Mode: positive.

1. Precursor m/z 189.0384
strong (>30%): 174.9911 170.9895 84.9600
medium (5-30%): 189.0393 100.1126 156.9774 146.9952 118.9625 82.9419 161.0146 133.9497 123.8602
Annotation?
Composition C6H6N4NaO2+; not identified further. Another ion of the same compound would help confirm this. The spectrum may be mixed. Observed at 3.6 min. CE 32.

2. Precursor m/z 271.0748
strong (>30%): 140.0166 [C6H6NOS+] 182.0273 [C8H8NO2S+ from *Sc1cc(NC(C)=O)ccc1O] 208.0428 [C10H10NO2S+ (CH5NO2 lost)]
medium (5-30%): 271.0744 [C11H15N2O4S+ precursor] 166.0321 [C8H8NOS+] 225.0696 [C10H13N2O2S+ (CH2O2 lost)] 254.0478 [C11H12NO4S+ (NH3 lost)]
Identity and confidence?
Likely 3-(Cystein-S-yl)paracetamol, CC(=O)Nc1ccc(O)c(SCC(N)C(=O)O)c1 (C11H14N2O4S, [M+H]+). Likely class: Carboxylic acids and derivatives. Observed at 3.6 min. CE 32.
Possible structures for C11H14N2O4S [M+H]+ (probability): 74% 3-(Cystein-S-yl)paracetamol, CC(=O)Nc1ccc(O)c(SCC(N)C(=O)O)c1; 4% CC(=O)Nc1ccc(O)cc1SCC(N)C(=O)O; 22% other

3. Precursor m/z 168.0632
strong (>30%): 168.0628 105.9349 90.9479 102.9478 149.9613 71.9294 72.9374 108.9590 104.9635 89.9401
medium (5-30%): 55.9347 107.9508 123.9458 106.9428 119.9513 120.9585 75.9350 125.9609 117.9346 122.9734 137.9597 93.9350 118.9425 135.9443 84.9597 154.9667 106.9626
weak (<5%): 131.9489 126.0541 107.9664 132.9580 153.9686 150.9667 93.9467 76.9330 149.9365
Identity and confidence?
Likely inorganic or metal-containing ion. Observed at 3.7 min. CE 32.

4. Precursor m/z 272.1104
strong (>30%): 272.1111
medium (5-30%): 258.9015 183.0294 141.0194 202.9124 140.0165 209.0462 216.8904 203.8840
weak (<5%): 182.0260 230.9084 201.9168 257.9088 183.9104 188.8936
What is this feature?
Tentative composition C10H19NNaO6+. Another ion of the same compound would help confirm this. The spectrum may be mixed. Observed at 3.6 min. CE 32.

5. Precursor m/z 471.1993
strong (>30%): 110.0715 [C5H8N3+] 324.1479 [C19H20N2O3+•] 471.1998 [C22H27N6O6+ precursor] 296.1504
medium (5-30%): 159.0919 [C10H11N2+] 317.1124 334.1382 [C14H18N6O4+•] 83.0604 [C4H7N2+] 165.0780 [C7H9N4O+] 169.0761 [C11H9N2+]
weak (<5%): 144.0815 [C10H10N+] 130.0657 [C9H8N+] 195.0887 [C8H11N4O2+] 306.1230 170.0587 138.0652 132.0819
Which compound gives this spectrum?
Likely NC(Cc1cnc[nH]1)C(=O)NC(Cc1c[nH]c2ccccc12)C(=O)NC(CCC(=O)O)C(=O)O or a close isomer (C22H26N6O6, [M+H]+). Likely class: Polypeptides. Observed at 3.7 min. CE 32.
Possible structures for C22H26N6O6 [M+H]+ (probability): 77% NC(Cc1cnc[nH]1)C(=O)NC(Cc1c[nH]c2ccccc12)C(=O)NC(CCC(=O)O)C(=O)O; 23% other

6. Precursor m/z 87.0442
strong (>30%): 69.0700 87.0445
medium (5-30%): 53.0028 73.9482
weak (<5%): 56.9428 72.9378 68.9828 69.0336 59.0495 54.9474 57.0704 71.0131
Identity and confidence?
Tentative composition C4H7O2+. This spectrum alone may not be enough to confirm it. Much of the strong signal is not assigned to this ion. The spectrum may be mixed. Observed at 3.6 min. CE 32.

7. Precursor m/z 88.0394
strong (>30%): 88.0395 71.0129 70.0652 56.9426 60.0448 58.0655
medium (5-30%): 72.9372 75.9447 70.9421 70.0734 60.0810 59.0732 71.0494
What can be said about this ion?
Likely formula C3H5NO2 ([M+H]+, ion C3H6NO2+). The spectrum may be mixed. Observed at 3.6 min. CE 32.

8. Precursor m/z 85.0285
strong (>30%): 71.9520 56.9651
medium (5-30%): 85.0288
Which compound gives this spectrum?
Tentative composition C4H5O2+. Another ion of the same compound would help confirm this. The spectrum may be mixed. Observed at 3.6 min. CE 32.

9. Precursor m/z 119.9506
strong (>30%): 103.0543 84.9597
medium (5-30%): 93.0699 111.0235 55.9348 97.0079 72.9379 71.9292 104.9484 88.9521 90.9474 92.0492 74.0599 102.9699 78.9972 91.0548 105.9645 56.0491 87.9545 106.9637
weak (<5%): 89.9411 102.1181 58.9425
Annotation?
Likely inorganic or metal-containing ion. The spectrum may be mixed. Observed at 3.6 min. CE 32.

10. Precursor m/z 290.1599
strong (>30%): 290.1596 [C13H24NO6+ precursor] 85.0285 [C4H5O2+]
medium (5-30%): 129.0547 [C6H9O3+] 231.0864 [C10H15O6+ (C3H9N lost)] 101.0596 [C5H9O2+] 213.0759 [C10H13O5+ (C3H11NO lost)] 60.0808 [C3H10N+] 218.8684
weak (<5%): 216.2455 144.1010
Annotation?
A weak lead: CAR 6:1;O2, C13H23NO6, [M+H]+. Observed at 3.7 min. CE 32.

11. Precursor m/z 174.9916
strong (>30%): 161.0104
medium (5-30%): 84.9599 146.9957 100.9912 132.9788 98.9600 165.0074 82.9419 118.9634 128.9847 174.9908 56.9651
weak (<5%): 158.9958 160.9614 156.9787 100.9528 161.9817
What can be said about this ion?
No annotation. The spectrum may be mixed. Observed at 3.6 min. CE 32.

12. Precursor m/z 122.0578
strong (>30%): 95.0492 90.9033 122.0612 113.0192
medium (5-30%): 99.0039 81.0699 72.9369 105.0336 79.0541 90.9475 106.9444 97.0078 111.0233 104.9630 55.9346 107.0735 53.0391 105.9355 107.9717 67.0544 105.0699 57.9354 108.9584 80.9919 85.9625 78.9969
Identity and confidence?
Tentative composition C7H8NO+. The spectrum may be mixed. Observed at 3.6 min. CE 32.

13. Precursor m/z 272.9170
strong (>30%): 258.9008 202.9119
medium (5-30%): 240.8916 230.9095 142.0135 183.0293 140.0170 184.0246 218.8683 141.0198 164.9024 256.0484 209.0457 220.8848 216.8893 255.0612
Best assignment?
Likely inorganic or metal-containing ion. Observed at 3.6 min. CE 32.

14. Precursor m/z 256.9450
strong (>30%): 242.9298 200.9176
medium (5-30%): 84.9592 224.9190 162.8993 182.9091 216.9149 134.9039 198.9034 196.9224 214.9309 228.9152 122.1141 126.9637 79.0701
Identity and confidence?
Likely inorganic or metal-containing ion. Observed at 3.6 min. CE 32.

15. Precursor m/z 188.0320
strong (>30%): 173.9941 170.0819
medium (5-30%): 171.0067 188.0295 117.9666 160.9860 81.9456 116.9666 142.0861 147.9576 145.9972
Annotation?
Precursor loses NH3 to 171.0067. Observed at 3.7 min. CE 32.

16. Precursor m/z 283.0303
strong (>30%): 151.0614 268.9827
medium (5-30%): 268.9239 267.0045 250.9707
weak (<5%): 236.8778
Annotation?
Likely inorganic or metal-containing ion. A better scan would help confirm this. The spectrum may be mixed. Observed at 3.6 min. CE 32.

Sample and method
Sample origin: Homo sapiens
Instrument: Thermo Q Exactive HF-X Orbitrap
Run type: standard
Material: NIST SRM 1950 blood plasma
Sample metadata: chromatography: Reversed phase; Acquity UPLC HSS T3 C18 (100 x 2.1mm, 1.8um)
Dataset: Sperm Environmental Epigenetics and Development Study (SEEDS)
